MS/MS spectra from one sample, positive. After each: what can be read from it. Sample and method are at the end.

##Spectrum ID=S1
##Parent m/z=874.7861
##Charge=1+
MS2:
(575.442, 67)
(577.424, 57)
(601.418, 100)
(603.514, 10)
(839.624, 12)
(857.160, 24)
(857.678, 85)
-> Tentative composition C55H104NO6+. This scan alone may not settle the call. Much of the strong signal is not assigned to this ion. Retention time: 338 s.

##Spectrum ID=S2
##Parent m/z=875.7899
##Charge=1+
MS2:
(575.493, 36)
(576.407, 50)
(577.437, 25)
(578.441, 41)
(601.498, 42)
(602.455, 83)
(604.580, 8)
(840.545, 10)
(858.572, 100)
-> Tentative composition C55H104NO6+. What was isolated is the M+1 isotope of that ion. Retention time: 343 s.

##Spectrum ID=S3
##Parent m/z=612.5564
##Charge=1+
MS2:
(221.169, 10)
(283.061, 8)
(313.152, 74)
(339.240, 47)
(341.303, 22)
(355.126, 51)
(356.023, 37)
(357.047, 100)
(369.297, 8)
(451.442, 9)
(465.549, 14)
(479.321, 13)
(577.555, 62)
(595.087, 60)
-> Tentative composition C37H74NO5+. Much of the strong signal is not assigned to this ion. Retention time: 429 s.

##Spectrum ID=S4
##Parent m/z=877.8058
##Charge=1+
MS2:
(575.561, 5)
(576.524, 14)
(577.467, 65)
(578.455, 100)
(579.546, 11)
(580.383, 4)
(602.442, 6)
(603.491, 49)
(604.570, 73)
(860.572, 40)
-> Tentative composition C55H106NO6+. What was isolated is the M+1 isotope of that ion. Retention time: 311 s.

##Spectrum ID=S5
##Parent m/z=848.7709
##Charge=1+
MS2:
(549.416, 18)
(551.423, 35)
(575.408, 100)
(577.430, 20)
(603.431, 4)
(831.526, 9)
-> Tentative composition C53H102NO6+. This scan alone may not settle the call. Much of the strong signal is not assigned to this ion. Retention time: 552 s.

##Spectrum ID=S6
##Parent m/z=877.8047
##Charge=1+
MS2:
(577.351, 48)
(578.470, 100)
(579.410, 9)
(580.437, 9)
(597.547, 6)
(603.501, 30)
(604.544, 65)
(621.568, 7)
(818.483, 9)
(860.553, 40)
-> Tentative composition C55H106NO6+. What was isolated is the M+1 isotope of that ion. Retention time: 378 s.

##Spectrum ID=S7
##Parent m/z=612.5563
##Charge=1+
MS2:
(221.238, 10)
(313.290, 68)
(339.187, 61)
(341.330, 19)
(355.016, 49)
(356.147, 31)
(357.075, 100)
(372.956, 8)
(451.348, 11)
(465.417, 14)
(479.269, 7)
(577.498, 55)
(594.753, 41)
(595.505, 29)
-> Tentative composition C37H74NO5+. This scan alone may not settle the call. Much of the strong signal is not assigned to this ion. Retention time: 502 s.

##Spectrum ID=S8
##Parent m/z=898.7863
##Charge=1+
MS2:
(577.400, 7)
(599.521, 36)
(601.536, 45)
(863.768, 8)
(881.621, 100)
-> Tentative composition C57H104NO6+. This scan alone may not settle the call. Much of the strong signal is not assigned to this ion. Retention time: 395 s.

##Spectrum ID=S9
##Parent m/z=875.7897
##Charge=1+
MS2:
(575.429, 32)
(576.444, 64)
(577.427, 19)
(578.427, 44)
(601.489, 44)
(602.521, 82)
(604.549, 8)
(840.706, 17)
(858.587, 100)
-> Tentative composition C55H104NO6+. What was isolated is the M+1 isotope of that ion. Retention time: 482 s.

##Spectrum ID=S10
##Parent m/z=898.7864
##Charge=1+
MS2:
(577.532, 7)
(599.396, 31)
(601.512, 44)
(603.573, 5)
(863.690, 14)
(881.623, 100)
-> Tentative composition C57H104NO6+. Much of the strong signal is not assigned to this ion. Retention time: 498 s.

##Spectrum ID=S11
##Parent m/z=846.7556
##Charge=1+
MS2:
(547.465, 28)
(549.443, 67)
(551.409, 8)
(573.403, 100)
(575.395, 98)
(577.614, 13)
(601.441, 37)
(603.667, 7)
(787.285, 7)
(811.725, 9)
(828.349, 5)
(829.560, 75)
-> Tentative composition C53H100NO6+. Much of the strong signal is not assigned to this ion. Retention time: 370 s.

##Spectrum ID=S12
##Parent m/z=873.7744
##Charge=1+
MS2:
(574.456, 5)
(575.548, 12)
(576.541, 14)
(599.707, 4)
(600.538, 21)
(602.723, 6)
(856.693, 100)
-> Tentative composition C55H102NO6+. What was isolated is the M+1 isotope of that ion. Retention time: 601 s.

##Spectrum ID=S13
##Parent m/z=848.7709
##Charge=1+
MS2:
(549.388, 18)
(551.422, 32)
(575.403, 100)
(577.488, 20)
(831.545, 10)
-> Tentative composition C53H102NO6+. This scan alone may not settle the call. Much of the strong signal is not assigned to this ion. Retention time: 347 s.

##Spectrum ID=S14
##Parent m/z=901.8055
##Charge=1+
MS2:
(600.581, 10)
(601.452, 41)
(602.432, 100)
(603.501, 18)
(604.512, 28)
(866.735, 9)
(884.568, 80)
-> Tentative composition C57H106NO6+. What was isolated is the M+1 isotope of that ion. Retention time: 528 s.

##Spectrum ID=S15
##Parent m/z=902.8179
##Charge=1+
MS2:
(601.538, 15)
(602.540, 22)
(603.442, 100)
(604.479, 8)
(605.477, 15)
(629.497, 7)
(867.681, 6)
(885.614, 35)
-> Ion formula C57H108NO6+; adduct and structure open. Much of the strong signal is not assigned to this ion. Retention time: 365 s.

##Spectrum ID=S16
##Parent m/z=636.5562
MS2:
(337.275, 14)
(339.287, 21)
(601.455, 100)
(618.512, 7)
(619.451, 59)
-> Tentative composition C39H74NO5+. Much of the strong signal is not assigned to this ion. Retention time: 400 s.

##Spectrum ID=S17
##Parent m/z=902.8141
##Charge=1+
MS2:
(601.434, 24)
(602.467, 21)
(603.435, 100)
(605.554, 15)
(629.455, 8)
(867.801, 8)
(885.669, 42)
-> Tentative composition C57H108NO6+. Much of the strong signal is not assigned to this ion. Retention time: 454 s.

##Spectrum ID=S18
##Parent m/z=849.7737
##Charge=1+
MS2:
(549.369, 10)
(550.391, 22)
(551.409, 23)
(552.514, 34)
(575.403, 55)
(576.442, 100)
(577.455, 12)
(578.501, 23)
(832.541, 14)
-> Tentative composition C53H102NO6+. What was isolated is the M+1 isotope of that ion. Retention time: 348 s.

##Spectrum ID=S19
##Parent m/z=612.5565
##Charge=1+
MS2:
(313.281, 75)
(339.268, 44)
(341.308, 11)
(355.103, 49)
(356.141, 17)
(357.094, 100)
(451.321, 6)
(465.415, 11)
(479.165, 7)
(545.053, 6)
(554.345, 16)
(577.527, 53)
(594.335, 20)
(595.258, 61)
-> Tentative composition C37H74NO5+. Much of the strong signal is not assigned to this ion. Retention time: 359 s.

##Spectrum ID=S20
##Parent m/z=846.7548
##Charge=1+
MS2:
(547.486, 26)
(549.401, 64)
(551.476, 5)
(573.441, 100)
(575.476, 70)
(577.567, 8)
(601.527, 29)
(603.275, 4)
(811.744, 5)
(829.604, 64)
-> Tentative composition C53H100NO6+. Much of the strong signal is not assigned to this ion. Retention time: 508 s.

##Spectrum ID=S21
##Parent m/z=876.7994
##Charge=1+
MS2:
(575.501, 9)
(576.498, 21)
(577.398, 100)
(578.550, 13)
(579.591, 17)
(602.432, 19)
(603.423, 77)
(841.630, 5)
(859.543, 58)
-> Tentative composition C55H106NO6+. This scan alone may not settle the call. Much of the strong signal is not assigned to this ion. Retention time: 432 s.

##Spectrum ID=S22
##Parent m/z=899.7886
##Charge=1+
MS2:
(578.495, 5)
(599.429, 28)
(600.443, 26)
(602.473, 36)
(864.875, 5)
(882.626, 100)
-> Tentative composition C57H104NO6+. What was isolated is the M+1 isotope of that ion. Retention time: 542 s.

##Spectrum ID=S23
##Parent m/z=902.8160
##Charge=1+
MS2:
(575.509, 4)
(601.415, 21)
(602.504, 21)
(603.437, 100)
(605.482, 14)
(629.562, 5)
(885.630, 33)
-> Tentative composition C57H108NO6+. Much of the strong signal is not assigned to this ion. Retention time: 527 s.

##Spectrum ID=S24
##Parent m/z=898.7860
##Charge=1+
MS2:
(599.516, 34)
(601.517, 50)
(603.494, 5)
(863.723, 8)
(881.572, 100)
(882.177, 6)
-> Ion formula C57H104NO6+; adduct and structure open. Much of the strong signal is not assigned to this ion. Retention time: 316 s.

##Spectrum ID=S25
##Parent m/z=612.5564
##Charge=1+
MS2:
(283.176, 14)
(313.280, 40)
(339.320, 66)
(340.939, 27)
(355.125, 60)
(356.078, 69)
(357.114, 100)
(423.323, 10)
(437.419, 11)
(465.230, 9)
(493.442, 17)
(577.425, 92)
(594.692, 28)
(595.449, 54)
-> Tentative composition C37H74NO5+. Much of the strong signal is not assigned to this ion. Retention time: 561 s.

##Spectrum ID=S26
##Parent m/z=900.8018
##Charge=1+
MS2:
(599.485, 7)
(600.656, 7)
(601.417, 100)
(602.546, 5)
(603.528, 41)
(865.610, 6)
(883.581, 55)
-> Tentative composition C57H106NO6+. Much of the strong signal is not assigned to this ion. Retention time: 515 s.

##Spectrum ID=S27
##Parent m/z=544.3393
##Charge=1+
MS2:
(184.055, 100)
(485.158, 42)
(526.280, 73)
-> Tentative composition C28H51NO7P+. This scan alone may not settle the call. Much of the strong signal is not assigned to this ion. Retention time: 235 s.

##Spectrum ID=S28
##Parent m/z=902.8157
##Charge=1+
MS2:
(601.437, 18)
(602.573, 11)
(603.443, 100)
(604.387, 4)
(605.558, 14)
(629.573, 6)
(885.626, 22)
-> Tentative composition C57H108NO6+. Much of the strong signal is not assigned to this ion. Retention time: 597 s.

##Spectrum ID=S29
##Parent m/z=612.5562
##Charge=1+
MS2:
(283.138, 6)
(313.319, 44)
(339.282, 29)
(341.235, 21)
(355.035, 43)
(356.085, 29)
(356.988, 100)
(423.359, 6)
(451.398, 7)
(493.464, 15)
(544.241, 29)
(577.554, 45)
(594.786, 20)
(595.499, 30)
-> Tentative composition C37H74NO5+. Much of the strong signal is not assigned to this ion. Retention time: 257 s.

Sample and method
Sample origin: Mus musculus
Acquired on: LTQ-FT Thermo Scientific
Method: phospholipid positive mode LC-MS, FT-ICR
Genotype: wild type
Material: hepatocyte lipid droplets
Treatment: fasted, normal chow diet
Title: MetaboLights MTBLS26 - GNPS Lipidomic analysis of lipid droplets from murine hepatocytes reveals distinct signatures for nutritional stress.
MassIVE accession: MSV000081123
